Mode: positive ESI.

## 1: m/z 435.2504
	81.070;34 C6H9+
	83.086;12 C6H11+
	93.070;9 C7H9+
	95.086;38 C7H11+
	97.102;9 C7H13+
	98.985;35 H4O4P+
	107.086;9 C8H11+
	109.101;20 C8H13+
	119.086;6 C9H11+
	121.101;10 C9H13+
	123.117;11 C9H15+
	133.101;9 C10H13+
	135.117;7 C10H15+
	147.117;7 C11H15+
	149.132;6 C11H17+
	155.010;42 C3H8O5P+
	173.021;10 C3H10O6P+
	245.226;14 C18H29+ (loss of C3H11O7P)
	263.237;27 C18H31O+ (loss of C3H9O6P)
	264.240;7
	337.274;100 C21H37O3+ (loss of H3PO4)
	338.277;32
Call: A weak lead: LPA 18:2, C21H39O7P, [M+H]+. RT 5.3 min.

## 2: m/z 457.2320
	81.070;26 C6H9+
	83.086;11 C6H11+
	93.070;10 C7H9+
	95.086;24 C7H11+
	97.102;7 C7H13+
	105.070;6 C8H9+
	107.086;6 C8H11+
	109.102;14 C8H13+
	119.086;5 C9H11+
	120.966;82
	121.101;6 C9H13+
	123.117;8 C9H15+
	133.101;6 C10H13+
	147.117;5 C11H15+
	195.003;13 C3H9NaO6P+
	337.273;100 C19H38NaO3+ (loss of C2HO4P)
	338.277;32
	359.256;21 C21H36NaO3+ (loss of H3PO4)
	360.258;7
	403.203;9
	439.222;5 C21H37NaO6P+ (loss of H2O)
	457.231;67 C21H39NaO7P+ precursor
Call: C21H39NaO7P+; most likely C21H39O7P as [M+Na]+. No structure assigned. Likely class: Glycerophospholipids. RT 5.3 min.

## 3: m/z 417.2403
	81.070;37 C6H9+
	83.087;7
	91.055;6 C7H7+
	93.070;11 C7H9+
	95.086;36 C7H11+
	98.985;41 H4O4P+
	107.086;10 C8H11+
	109.101;25 C8H13+
	119.086;9 C9H11+
	121.101;13 C9H13+
	123.117;13 C9H15+
	133.103;9
	135.119;10
	137.134;7
	147.119;8
	149.135;9
	155.010;100 C3H8O5P+
	161.132;8 C12H17+
	175.151;6
	245.226;15 C18H29+ (loss of C3H9O6P)
	263.237;32 C18H31O+ (loss of C3H7O5P)
	264.245;8
Call: Tentative composition C21H38O6P+. RT 5.3 min.
Candidates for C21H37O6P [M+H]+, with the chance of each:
CPA(18:2(9Z,12Z)/0:0), CCCCCC=CCC=CCCCCCCCC(=O)OCC1COP(=O)(O)O1, p=43%
other, p=57%

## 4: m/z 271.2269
	81.070;24 C6H9+ (loss of C10H22O3)
	83.086;24 C6H11+ (loss of C10H20O3)
	85.065;13 C5H9O+ (loss of C11H22O2)
	85.102;11 C6H13+ (loss of C10H18O3)
	90.055;100
	95.086;34 C7H11+ (loss of C9H20O3)
	97.102;25 C7H13+ (loss of C9H18O3)
	99.081;15 C6H11O+ (loss of C10H20O2)
	109.101;23 C8H13+ (loss of C8H18O3)
	111.117;12 C8H15+ (loss of C8H16O3)
	113.096;10 C7H13O+ (loss of C9H18O2)
	121.101;13 C9H13+ (loss of C7H18O3)
	123.117;14 C9H15+ (loss of C7H16O3)
	133.101;9 C10H13+ (loss of C6H18O3)
	135.117;11 C10H15+ (loss of C6H16O3)
	137.132;10 C10H17+ (loss of C6H14O3)
	147.117;8 C11H15+ (loss of C5H16O3)
	161.132;8
	217.195;17 C16H25+ (loss of 3 H2O)
	225.221;8 C15H29O+ (loss of CH2O2)
	235.205;11 C16H27O+ (loss of 2 H2O)
	271.227;33 C16H31O3+ precursor
Call: C16H31O3+; most likely C16H30O3 as [M+H]+. No structure assigned. RT 5.3 min.

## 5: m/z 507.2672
	81.071;12 C6H9+
	83.087;7
	85.103;6
	89.061;6
	95.087;15
	97.103;6
	103.040;9 C4H7O3+
	105.071;25
	109.102;10 C8H13+
	121.103;9
	176.992;46 C3H7NaO5P+
	184.076;6
	195.003;100 C3H9NaO6P+
	269.039;9
	313.274;45 C19H37O3+ (loss of C3H8NaO6P)
	314.282;13
	337.279;6
	365.305;10 C21H42NaO3+ (loss of CH3O6P)
	366.315;7
	415.222;18 C19H37NaO6P+ (loss of C3H8O3)
	489.266;7
	507.268;85 C22H45NaO9P+ precursor
Call: Probably LPG 16:0, C22H45O9P, as [M+Na]+. RT 5.3 min.

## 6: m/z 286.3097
	81.070;3
	83.086;7 C6H11+
	85.102;2
	95.086;3
	97.102;8 C7H13+ (loss of C11H27NO)
	109.101;3
	111.117;4
	123.117;2
	251.200;3
	268.300;100 C18H38N+ (loss of H2O)
	269.303;26
	271.227;8
	286.310;27 C18H40NO+ precursor
Call: Tentatively 1-aminooctadecan-4-ol, CCCCCCCCCCCCCCC(O)CCCN or a related isomer (C18H39NO, [M+H]+). RT 5.3 min.

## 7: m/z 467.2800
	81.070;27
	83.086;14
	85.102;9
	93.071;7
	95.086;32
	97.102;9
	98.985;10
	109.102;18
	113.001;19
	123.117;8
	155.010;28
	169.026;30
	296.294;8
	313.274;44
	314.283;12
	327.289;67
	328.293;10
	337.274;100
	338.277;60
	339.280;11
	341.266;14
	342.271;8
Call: Low-mass fragments fit 123.117 C9H15+, 109.102 C8H13+, 97.102 C7H13+, 95.086 C7H11+, 93.071 C7H9+, 85.102 C6H13+, 83.086 C6H11+, 81.070 C6H9+. RT 5.3 min.

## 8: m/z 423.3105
	81.070;7 C6H9+
	93.070;4 C7H9+
	95.086;8 C7H11+
	107.086;5 C8H11+
	109.065;5 C7H9O+
	109.101;4 C8H13+
	119.086;5 C9H11+
	121.101;5 C9H13+
	123.081;19 C8H11O+
	133.101;6 C10H13+
	179.143;58 C12H19O+
	180.146;9
	275.201;6 C18H27O2+ (loss of C7H16O3)
	303.268;8 C21H35O+ (loss of C4H8O4)
	322.311;4
	331.263;61 C22H35O2+ (loss of C3H8O3)
	332.266;18
	341.267;7
	342.269;6
	343.272;4
	349.273;8 C22H37O3+ (loss of C3H6O2)
	423.311;100 C25H43O5+ precursor
Call: C25H43O5+; most likely C25H42O5 as [M+H]+. No structure assigned. RT 5.3 min.
Candidates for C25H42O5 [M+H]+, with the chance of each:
CCCCCc1oc(C=CCCCCCCCCC(=O)OCC(O)CO)c(C)c1C (in silico), p=16%
other, p=84%

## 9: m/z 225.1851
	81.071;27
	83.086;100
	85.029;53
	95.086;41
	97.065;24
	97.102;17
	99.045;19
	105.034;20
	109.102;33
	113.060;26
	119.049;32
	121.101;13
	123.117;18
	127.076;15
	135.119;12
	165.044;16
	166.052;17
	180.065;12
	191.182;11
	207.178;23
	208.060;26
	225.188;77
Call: Ranked ion formulas (unconfirmed): C14H25O2+ (score 0.90, explains 75%). If C14H25O2+: fragment formulas: 127.076 C7H11O2+, 123.117 C9H15+, 121.101 C9H13+, 113.060 C6H9O2+, 109.102 C8H13+, 99.045 C5H7O2+, 97.102 C7H13+, 97.065 C6H9O+, 95.086 C7H11+, 85.029 C4H5O2+, 83.086 C6H11+, 81.071 C6H9+. RT 5.3 min.

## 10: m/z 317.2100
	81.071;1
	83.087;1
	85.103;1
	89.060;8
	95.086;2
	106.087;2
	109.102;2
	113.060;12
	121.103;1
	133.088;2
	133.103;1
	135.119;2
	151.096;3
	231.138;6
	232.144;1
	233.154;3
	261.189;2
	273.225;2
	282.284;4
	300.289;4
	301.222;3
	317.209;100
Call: Tentative composition C18H30NaO3+. A better scan would help confirm this. RT 5.3 min.

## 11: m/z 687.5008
	79.055;9 C6H7+
	81.070;40 C6H9+
	83.086;15 C6H11+
	85.102;13 C6H13+
	87.046;8
	89.061;19
	93.071;9
	95.086;45 C7H11+
	97.102;10 C7H13+
	103.041;10
	105.071;20
	107.087;8
	109.103;24
	121.103;7
	123.117;14 C9H15+
	133.086;13
	169.026;13 C4H10O5P+
	184.073;10 C9H12O4+•
	575.503;100 C37H67O4+ (loss of CH5O4P)
	576.506;49
	577.525;8
	589.490;7
Call: C38H72O8P+; most likely C38H71O8P as [M+H]+. No structure assigned. Likely class: Glycerophospholipids. RT 5.3 min.
Candidates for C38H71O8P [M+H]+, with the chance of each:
CCCCCC=CCC=CCCCCCCCC(=O)OC(COC(=O)CCCCCCCCCCCCCCC)COP(=O)(O)OC, p=21%
CCCCCCCC=CCCCCCCCC(=O)OCC(COP(=O)(O)OC)OC(=O)CCCCCCCC=CCCCCCCC, p=5%
other, p=74%

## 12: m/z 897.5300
	79.055;3
	81.070;12 C6H9+
	83.086;5 C6H11+
	89.060;8 C4H9O2+
	93.070;4
	95.086;13 C7H11+
	97.103;3
	107.086;3
	109.102;7 C8H13+
	113.000;18 CH6O4P+
	121.101;4
	123.117;3
	133.086;5 C6H13O3+
	133.103;3
	135.117;3
	147.117;3
	169.026;38 C4H10O5P+
	187.037;3
	245.226;3
	263.237;6 C18H31O+
	337.273;100 C21H37O3+
	338.277;23
Call: Tentative composition C44H83O14P2+. Another ion of the same compound would help confirm this. RT 5.4 min.

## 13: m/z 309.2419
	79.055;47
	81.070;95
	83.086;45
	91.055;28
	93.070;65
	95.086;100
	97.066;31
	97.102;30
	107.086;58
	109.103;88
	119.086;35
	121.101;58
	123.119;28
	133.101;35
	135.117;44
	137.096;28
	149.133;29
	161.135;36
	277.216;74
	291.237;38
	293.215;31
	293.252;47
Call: Mass differences fit CH4O to 277.216. Low-mass fragments fit 149.133 C11H17+, 135.117 C10H15+, 133.101 C10H13+, 121.101 C9H13+, 119.086 C9H11+, 107.086 C8H11+, 97.102 C7H13+, 95.086 C7H11+, 93.070 C7H9+, 91.055 C7H7+, 83.086 C6H11+, 81.070 C6H9+, 79.055 C6H7+. Often a marker: 91.055 (benzyl or tropylium); isomers are possible. RT 5.4 min.

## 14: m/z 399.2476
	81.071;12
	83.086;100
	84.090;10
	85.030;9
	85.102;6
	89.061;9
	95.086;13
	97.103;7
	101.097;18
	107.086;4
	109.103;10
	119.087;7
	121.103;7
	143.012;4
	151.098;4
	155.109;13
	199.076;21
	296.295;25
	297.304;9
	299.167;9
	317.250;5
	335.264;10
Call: Low-mass fragments fit 101.097 C6H13O+, 95.086 C7H11+, 85.102 C6H13+, 83.086 C6H11+. RT 5.4 min.

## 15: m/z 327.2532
	81.071;70
	83.086;36 C6H11+
	93.071;43
	95.086;77 C7H11+
	97.065;31 C6H9O+
	97.103;46
	107.086;45 C8H11+
	109.102;90 C8H13+
	121.102;56 C9H13+
	123.117;33 C9H15+
	125.096;30 C8H13O+
	133.101;36 C10H13+ (loss of C9H22O4)
	135.119;41
	137.096;36 C9H13O+ (loss of C10H22O3)
	139.112;32 C9H15O+ (loss of C10H20O3)
	147.119;32
	214.253;49
	249.222;29 C17H29O+ (loss of C2H6O3)
	277.216;100 C18H29O2+ (loss of CH6O2)
	293.247;86
	295.228;33 C18H31O3+ (loss of CH4O)
	309.242;72 C19H33O3+ (loss of H2O)
Call: C19H35O4+; most likely C19H34O4 as [M+H]+. No structure assigned. RT 5.4 min.

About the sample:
Organism: Zea mays
Instrument: Q-Exactive
Run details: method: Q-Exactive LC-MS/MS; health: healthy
Title: 3D-Maize I
Repository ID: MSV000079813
